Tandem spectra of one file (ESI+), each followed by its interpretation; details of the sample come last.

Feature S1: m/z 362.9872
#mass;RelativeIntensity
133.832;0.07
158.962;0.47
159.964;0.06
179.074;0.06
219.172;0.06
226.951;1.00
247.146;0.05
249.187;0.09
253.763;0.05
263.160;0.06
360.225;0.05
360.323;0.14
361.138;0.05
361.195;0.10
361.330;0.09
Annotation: Reads as inorganic or metal-containing ion. A better scan would help confirm this. tR 10.4 min.

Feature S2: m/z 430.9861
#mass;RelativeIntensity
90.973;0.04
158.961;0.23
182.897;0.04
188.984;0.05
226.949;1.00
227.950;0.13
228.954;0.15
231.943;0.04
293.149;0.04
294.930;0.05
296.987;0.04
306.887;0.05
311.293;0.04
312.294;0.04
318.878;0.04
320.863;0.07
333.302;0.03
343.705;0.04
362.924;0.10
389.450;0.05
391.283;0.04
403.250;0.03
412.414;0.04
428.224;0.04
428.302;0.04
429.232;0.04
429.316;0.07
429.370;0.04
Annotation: Reads as inorganic or metal-containing ion. A better scan would help confirm this. tR 10.7 min.

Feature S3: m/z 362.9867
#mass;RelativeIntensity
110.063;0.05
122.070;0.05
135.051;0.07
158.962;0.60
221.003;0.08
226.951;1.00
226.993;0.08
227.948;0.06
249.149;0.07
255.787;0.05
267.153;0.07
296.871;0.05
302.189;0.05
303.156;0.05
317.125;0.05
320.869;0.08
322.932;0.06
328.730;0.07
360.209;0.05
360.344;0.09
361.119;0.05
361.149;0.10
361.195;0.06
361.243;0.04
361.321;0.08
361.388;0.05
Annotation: Reads as inorganic or metal-containing ion. tR 10.9 min.

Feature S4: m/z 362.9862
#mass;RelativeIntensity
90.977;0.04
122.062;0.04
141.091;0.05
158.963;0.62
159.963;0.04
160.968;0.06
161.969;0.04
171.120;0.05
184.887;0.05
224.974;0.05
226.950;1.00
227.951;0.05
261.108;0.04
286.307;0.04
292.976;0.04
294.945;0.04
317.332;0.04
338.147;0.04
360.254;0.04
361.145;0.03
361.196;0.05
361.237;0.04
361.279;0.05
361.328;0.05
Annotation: Reads as inorganic or metal-containing ion. tR 11.4 min.

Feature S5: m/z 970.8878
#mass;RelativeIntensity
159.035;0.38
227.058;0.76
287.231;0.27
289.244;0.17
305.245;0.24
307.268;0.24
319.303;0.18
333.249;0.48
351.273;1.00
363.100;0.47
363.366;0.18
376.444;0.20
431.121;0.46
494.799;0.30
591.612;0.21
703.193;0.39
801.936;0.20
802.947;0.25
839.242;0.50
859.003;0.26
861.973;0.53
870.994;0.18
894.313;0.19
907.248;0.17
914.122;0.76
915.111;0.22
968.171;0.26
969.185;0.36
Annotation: Tentative composition C62H116NO6+. Some main peaks are unassigned, so the spectrum may be mixed. tR 11.7 min.

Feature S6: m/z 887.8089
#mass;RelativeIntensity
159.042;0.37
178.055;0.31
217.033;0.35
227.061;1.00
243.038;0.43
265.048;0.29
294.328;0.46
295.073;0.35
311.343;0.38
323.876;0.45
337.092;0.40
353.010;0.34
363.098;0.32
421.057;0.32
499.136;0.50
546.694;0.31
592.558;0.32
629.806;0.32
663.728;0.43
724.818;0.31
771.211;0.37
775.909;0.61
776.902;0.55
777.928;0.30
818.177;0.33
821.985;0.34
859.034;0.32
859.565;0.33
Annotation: Tentative composition C57H107O6+. A better scan would help confirm this. tR 12.0 min.

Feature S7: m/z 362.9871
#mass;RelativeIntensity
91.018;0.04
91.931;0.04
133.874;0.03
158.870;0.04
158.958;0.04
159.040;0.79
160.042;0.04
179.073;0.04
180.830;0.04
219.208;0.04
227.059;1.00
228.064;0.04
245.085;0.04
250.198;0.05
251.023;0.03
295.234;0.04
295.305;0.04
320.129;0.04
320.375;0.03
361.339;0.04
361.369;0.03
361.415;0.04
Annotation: Reads as inorganic or metal-containing ion. A better scan would help confirm this. tR 12.5 min.

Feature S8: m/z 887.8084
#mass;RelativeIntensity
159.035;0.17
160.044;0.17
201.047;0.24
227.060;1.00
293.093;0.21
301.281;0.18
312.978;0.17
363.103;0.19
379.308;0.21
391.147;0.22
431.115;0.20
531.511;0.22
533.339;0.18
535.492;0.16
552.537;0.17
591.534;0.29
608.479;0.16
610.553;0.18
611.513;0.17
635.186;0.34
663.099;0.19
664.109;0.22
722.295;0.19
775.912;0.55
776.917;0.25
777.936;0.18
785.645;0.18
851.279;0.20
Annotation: Tentative composition C57H107O6+. tR 12.5 min.

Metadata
Sample origin: Cyanobacteria
Instrument: maXis
Preparation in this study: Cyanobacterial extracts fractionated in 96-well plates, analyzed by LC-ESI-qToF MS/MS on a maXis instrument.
Run details: method: LC-ESI-qToF MS/MS, maXis
Study: Cyanobacteria
